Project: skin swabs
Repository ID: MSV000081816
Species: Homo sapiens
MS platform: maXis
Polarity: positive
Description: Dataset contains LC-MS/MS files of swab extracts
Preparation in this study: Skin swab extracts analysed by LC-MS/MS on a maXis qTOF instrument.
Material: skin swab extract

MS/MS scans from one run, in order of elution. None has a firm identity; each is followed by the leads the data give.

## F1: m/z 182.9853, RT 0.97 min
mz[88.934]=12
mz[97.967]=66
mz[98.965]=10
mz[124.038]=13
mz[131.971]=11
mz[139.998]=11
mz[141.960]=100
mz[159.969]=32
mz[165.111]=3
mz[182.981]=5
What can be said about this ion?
Reads as iron adduct ion (FeC5H7N2O2+). Confidence 0.70.

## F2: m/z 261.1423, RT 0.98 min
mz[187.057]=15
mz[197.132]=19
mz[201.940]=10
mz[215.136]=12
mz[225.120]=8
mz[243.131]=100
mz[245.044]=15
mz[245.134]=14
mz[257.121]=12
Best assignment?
Likely formula C11H20N2O5 ([M+H]+, ion C11H21N2O5+). A better scan would help confirm this. Confidence 0.79.
Possible structures for C11H20N2O5 [M+H]+ (probability): Glu-Leu, CC(C)CC(NC(=O)C(N)CCC(=O)O)C(=O)O 0.25; glutamylisoleucine, CCC(C)C(NC(=O)C(N)CCC(=O)O)C(=O)O 0.04; something else 0.71

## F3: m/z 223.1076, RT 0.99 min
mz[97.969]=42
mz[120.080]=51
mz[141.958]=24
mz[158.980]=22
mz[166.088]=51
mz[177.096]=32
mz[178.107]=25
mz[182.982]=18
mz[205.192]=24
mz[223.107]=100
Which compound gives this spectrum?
The ion is C11H15N2O3+. Much of the strong signal is not assigned to this ion.

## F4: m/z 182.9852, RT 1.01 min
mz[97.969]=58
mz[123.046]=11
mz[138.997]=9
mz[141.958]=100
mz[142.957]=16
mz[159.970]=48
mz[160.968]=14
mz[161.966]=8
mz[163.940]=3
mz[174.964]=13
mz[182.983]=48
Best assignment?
Likely inorganic or metal-containing ion. Confidence 0.80.

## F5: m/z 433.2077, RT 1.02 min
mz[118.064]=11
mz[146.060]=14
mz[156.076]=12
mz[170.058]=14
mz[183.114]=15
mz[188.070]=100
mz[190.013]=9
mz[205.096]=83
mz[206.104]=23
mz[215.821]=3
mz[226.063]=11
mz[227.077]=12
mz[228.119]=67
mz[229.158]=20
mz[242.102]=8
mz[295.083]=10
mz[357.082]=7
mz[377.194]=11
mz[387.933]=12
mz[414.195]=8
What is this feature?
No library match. Candidate ion formulas, none certain: C21H29N4O6+ (score 0.08, explains 87%).

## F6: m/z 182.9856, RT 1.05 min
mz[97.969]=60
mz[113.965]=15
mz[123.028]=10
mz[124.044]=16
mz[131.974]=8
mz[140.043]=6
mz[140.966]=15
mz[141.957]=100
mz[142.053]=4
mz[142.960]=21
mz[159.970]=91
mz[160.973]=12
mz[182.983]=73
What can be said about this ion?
Likely inorganic or metal-containing ion. Confidence 0.80.

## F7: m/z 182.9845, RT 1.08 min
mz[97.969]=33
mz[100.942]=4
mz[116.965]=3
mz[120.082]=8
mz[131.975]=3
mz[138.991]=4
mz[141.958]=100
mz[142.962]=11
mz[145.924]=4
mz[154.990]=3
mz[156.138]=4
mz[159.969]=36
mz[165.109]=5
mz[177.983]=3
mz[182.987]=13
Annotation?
Likely inorganic or metal-containing ion. Confidence 0.80.

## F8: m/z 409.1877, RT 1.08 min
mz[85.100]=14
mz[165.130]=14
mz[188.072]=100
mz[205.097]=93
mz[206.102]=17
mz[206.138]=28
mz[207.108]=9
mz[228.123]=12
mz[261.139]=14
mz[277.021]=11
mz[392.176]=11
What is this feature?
[2M+H]+ of C11H12N2O2; best candidate, uncertain: Tryptophan, NC(Cc1c[nH]c2ccccc12)C(=O)O. This ion alone may not settle the call. Confidence 0.54.

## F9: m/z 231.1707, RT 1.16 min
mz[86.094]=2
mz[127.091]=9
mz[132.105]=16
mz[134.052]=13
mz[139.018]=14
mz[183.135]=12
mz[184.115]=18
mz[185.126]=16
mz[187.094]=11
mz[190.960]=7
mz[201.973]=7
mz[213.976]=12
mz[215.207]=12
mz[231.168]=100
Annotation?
Best ion formula, uncertain: C11H23N2O3+. A better scan would help confirm this.

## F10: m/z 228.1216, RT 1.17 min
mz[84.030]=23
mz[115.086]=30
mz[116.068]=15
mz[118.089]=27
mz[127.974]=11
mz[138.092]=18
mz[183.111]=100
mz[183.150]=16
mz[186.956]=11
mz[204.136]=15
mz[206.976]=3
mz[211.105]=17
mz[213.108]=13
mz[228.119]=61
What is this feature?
The ion is C9H19NNaO4+. This ion alone may not settle the call. Much of the strong signal is not assigned to this ion.

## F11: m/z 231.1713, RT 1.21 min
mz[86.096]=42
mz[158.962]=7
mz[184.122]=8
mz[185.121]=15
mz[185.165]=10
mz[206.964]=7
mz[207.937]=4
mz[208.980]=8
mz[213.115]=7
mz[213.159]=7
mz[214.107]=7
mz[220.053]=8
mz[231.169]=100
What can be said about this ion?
Likely formula C11H22N2O3 ([M+H]+, ion C11H23N2O3+). Confidence 0.80.
Possible structures for C11H22N2O3 [M+H]+ (probability): H-Ile-Val-OH, CCC(C)C(N)C(=O)NC(C(=O)O)C(C)C 0.16; Leucylvaline, CC(C)CC(N)C(=O)NC(C(=O)O)C(C)C 0.11; something else 0.73

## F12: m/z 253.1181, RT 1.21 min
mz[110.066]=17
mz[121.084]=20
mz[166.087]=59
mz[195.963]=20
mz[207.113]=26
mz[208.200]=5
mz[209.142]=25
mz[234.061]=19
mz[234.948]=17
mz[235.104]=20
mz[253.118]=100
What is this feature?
Fragments: 207.113 C11H15N2O2+, 166.087 C9H12NO2+, 121.084 C5H13O3+. Best ion formula, uncertain: C12H17N2O4+.

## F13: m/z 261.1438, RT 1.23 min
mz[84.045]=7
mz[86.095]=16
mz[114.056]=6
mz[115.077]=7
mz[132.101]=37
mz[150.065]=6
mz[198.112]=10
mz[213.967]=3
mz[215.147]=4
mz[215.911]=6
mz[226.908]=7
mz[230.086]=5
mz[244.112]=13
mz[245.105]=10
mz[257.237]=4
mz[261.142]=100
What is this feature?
Assigned ions: 198.112 C10H16NO3+, 132.101 C6H14NO2+, 86.095 C5H12N+, 84.045 C4H6NO+. [M+H]+ of C11H20N2O5; a weak lead is gamma-Glutamylleucine, CC(C)CC(NC(=O)CCC(N)C(=O)O)C(=O)O or something close to it. Confidence 0.51.
Possible structures for C11H20N2O5 [M+H]+ (probability): gamma-Glutamylleucine, CC(C)CC(NC(=O)CCC(N)C(=O)O)C(=O)O 0.37; gamma-Glu-Ile, CCC(C)C(NC(=O)CCC(N)C(=O)O)C(=O)O 0.25; 2-[[(4S)-4-amino-4-carboxybutanoyl]amino]hexanoic acid, CCCCC(NC(=O)CCC(N)C(=O)O)C(=O)O 0.04; something else 0.34

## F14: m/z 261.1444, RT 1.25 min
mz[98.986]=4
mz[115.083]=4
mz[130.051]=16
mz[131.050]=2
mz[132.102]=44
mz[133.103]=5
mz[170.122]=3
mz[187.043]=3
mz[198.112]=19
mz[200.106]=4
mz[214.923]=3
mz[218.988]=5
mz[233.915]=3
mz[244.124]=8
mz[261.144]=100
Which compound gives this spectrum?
Likely formula C11H20N2O5 ([M+H]+, ion C11H21N2O5+). A better scan would help confirm this. Confidence 0.90.
Possible structures for C11H20N2O5 [M+H]+ (probability): gamma-Glutamylleucine, CC(C)CC(NC(=O)CCC(N)C(=O)O)C(=O)O 0.30; gamma-Glu-Ile, CCC(C)C(NC(=O)CCC(N)C(=O)O)C(=O)O 0.20; 2-[[(4S)-4-amino-4-carboxybutanoyl]amino]hexanoic acid, CCCCC(NC(=O)CCC(N)C(=O)O)C(=O)O 0.03; something else 0.47

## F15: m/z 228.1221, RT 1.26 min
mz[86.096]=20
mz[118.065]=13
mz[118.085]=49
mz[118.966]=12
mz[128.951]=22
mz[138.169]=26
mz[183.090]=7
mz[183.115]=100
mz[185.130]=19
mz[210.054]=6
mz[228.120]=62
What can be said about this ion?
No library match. No formula scored well. By mass alone: 118.085 C5H12NO2+, 86.096 C5H12N+. Commonly read as 86.096 (leucine or isoleucine immonium), though other structures fit.

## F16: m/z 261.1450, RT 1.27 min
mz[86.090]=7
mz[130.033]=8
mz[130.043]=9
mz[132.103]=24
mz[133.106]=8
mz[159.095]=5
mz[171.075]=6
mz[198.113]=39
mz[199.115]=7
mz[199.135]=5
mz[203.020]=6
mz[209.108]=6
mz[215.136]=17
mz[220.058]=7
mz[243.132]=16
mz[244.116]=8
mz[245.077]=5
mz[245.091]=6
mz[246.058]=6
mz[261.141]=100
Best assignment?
Main product ions: 198.113 C10H16NO3+, 132.103 C6H14NO2+. Best ion formula, uncertain: C11H21N2O5+.

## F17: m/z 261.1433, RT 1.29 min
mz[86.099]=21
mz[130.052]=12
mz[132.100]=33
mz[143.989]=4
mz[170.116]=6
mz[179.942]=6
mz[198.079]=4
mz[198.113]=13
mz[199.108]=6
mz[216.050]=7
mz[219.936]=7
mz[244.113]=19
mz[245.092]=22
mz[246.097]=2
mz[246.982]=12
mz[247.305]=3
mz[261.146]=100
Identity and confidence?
Assigned ions: 199.108 C9H15N2O3+, 198.113 C10H16NO3+. The ion is C11H21N2O5+.

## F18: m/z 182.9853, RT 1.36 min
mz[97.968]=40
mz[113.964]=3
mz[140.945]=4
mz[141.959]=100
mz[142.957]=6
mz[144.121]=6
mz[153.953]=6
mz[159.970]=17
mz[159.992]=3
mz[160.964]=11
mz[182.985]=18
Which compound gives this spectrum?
Likely inorganic or metal-containing ion. A better scan would help confirm this. Confidence 0.67.

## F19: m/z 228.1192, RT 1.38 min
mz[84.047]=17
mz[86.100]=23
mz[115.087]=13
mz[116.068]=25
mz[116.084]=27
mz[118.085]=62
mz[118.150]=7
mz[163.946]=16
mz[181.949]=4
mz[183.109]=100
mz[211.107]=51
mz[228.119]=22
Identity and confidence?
Best ion formula, uncertain: C9H19NNaO4+. This ion alone may not settle the call. Much of the strong signal is not assigned to this ion.

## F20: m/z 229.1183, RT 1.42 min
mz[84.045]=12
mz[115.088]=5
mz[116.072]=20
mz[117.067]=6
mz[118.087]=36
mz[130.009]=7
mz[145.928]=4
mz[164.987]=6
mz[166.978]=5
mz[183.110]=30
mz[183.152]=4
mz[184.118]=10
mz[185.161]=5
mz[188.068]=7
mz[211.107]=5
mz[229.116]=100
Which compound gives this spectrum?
Likely formula C10H16N2O4 ([M+H]+, ion C10H17N2O4+). Likely class: Carboxylic acids and derivatives. A better scan would help confirm this. Confidence 0.87.
Possible structures for C10H16N2O4 [M+H]+ (probability): Pyroglutamylvaline, CC(C)C(NC(=O)C1CCC(=O)N1)C(=O)O 0.28; 3-(3,6-dioxo-5-propan-2-ylpiperazin-2-yl)propanoic acid, CC(C)C1NC(=O)C(CCC(=O)O)NC1=O 0.10; something else 0.62

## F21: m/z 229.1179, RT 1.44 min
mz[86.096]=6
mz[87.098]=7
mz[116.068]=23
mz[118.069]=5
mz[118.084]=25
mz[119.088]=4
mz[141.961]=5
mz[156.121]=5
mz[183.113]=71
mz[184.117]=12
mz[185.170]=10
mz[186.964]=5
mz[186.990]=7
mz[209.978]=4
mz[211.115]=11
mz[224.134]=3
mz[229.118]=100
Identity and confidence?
The ion is C10H17N2O4+. A better scan would help confirm this.

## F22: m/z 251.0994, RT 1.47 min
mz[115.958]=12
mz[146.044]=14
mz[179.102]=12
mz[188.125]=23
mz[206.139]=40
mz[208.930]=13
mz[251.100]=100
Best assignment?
Best ion formula, uncertain: C10H16N2NaO4+. This ion alone may not settle the call.
